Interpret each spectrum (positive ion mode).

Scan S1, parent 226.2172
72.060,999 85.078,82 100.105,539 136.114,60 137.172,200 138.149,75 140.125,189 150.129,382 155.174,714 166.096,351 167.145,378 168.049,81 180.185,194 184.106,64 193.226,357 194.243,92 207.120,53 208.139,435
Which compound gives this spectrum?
Best ion formula, uncertain: C14H28NO+. This scan alone may not settle the call. Much of the strong signal is not assigned to this ion. tR 31.2 min.

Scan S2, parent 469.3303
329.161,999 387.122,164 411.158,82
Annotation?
Best ion formula, uncertain: C28H46NaO4+. This scan alone may not settle the call. Much of the strong signal is not assigned to this ion. tR 32.2 min.

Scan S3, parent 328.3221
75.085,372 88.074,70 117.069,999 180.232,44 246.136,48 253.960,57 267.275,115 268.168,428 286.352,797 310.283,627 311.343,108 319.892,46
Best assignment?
Best ion formula, uncertain: C20H42NO2+. Much of the strong signal is not assigned to this ion. tR 31.1 min.

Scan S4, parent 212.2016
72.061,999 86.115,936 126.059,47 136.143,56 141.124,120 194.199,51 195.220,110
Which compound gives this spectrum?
Best ion formula, uncertain: C13H26NO+. This scan alone may not settle the call. Much of the strong signal is not assigned to this ion. tR 32.2 min.

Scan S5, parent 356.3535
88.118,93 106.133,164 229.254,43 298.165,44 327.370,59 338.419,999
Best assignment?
Composition C22H46NO2+; not identified further. Much of the strong signal is not assigned to this ion. tR 31.6 min.

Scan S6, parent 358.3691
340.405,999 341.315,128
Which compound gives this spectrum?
Best ion formula, uncertain: C22H48NO2+. tR 31.3 min.

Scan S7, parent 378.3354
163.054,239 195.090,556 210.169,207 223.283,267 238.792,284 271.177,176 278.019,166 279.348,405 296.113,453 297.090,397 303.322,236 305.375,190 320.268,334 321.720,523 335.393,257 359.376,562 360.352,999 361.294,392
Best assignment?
Composition C22H45NNaO2+; not identified further. Another ion of the same compound would help confirm this. Much of the strong signal is not assigned to this ion. tR 31.3 min.

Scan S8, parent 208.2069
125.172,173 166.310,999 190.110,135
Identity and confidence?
Best ion formula, uncertain: C14H26N+. This scan alone may not settle the call. Much of the strong signal is not assigned to this ion. tR 30.9 min.

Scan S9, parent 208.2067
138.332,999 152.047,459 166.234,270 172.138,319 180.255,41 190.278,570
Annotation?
Best ion formula, uncertain: C14H26N+. This scan alone may not settle the call. Much of the strong signal is not assigned to this ion. tR 31.9 min.

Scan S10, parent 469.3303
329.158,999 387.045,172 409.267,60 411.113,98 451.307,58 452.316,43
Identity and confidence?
Best ion formula, uncertain: C28H46NaO4+. This scan alone may not settle the call. Much of the strong signal is not assigned to this ion. tR 31.5 min.

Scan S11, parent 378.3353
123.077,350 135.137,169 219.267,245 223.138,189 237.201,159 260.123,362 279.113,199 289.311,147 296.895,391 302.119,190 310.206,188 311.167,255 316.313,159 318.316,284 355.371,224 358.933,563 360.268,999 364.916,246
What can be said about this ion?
Best ion formula, uncertain: C22H45NNaO2+. Another ion of the same compound would help confirm this. Much of the strong signal is not assigned to this ion. tR 32.0 min.

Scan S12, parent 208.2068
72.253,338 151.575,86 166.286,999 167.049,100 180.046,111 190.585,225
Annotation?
Best ion formula, uncertain: C14H26N+. This scan alone may not settle the call. Much of the strong signal is not assigned to this ion. tR 31.7 min.

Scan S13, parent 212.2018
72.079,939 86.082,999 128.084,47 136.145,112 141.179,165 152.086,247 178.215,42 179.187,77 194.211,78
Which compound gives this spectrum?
Best ion formula, uncertain: C13H26NO+. This scan alone may not settle the call. Much of the strong signal is not assigned to this ion. tR 30.9 min.

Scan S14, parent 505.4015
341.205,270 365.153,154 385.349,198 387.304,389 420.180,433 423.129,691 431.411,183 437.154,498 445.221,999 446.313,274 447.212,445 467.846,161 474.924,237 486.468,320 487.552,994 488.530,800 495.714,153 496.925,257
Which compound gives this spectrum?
Best ion formula, uncertain: C30H53N2O4+. This scan alone may not settle the call. Much of the strong signal is not assigned to this ion. tR 31.4 min.

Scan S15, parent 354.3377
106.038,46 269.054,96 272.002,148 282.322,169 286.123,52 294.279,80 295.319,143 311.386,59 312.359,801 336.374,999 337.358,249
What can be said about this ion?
Best ion formula, uncertain: C22H44NO2+. Much of the strong signal is not assigned to this ion. tR 31.7 min.

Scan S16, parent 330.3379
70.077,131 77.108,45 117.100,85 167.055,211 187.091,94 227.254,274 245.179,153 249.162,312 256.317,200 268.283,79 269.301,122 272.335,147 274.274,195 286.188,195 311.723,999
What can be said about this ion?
Best ion formula, uncertain: C20H44NO2+. Much of the strong signal is not assigned to this ion. tR 32.1 min.

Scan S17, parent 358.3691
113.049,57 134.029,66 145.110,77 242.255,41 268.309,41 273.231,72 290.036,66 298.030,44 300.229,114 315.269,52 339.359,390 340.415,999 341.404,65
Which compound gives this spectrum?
Best ion formula, uncertain: C22H48NO2+. tR 31.9 min.

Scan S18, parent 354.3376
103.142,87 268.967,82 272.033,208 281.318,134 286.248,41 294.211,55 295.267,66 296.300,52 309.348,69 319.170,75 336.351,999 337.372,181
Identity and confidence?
Best ion formula, uncertain: C22H44NO2+. This scan alone may not settle the call. Much of the strong signal is not assigned to this ion. tR 31.2 min.

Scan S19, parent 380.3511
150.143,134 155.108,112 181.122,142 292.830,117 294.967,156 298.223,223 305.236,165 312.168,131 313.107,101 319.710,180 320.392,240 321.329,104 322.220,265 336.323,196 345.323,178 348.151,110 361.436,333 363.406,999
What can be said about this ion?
Best ion formula, uncertain: C22H47NNaO2+. Another ion of the same compound would help confirm this. Much of the strong signal is not assigned to this ion. tR 31.6 min.

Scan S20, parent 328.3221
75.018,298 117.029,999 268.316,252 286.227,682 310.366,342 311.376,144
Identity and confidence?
Best ion formula, uncertain: C20H42NO2+. Much of the strong signal is not assigned to this ion. tR 31.7 min.

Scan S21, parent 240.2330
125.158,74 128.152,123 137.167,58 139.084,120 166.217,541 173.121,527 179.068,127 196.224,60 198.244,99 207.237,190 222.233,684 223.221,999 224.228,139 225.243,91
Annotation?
Best ion formula, uncertain: C15H30NO+. This scan alone may not settle the call. Much of the strong signal is not assigned to this ion. tR 32.0 min.

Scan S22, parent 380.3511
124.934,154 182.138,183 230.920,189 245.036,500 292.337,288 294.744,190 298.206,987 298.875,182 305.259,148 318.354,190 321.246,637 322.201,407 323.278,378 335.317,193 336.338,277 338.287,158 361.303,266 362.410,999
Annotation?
Best ion formula, uncertain: C22H47NNaO2+. Another ion of the same compound would help confirm this. Much of the strong signal is not assigned to this ion. tR 32.2 min.

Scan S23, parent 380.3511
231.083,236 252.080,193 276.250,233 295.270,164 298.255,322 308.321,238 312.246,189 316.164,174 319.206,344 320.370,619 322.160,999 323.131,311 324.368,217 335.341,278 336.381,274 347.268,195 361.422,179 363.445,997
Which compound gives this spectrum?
Best ion formula, uncertain: C22H47NNaO2+. Another ion of the same compound would help confirm this. tR 31.1 min.

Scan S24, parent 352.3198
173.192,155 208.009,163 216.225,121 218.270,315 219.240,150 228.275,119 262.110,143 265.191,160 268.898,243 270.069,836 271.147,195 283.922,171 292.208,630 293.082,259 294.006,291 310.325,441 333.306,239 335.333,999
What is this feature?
Best ion formula, uncertain: C20H43NNaO2+. Another ion of the same compound would help confirm this. Much of the strong signal is not assigned to this ion. tR 31.1 min.

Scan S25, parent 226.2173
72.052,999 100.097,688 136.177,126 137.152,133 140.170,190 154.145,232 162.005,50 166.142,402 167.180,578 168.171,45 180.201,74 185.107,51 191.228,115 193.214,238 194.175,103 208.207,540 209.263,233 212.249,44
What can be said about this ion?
Best ion formula, uncertain: C14H28NO+. This scan alone may not settle the call. Much of the strong signal is not assigned to this ion. tR 31.8 min.

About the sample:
Source: Homo sapiens
Acquired on: LTQ Orbitrap Velos
Treatment: viral protein orf6 plasmid
Material: cells
Time: 48 h
Strain: HEK293T
Data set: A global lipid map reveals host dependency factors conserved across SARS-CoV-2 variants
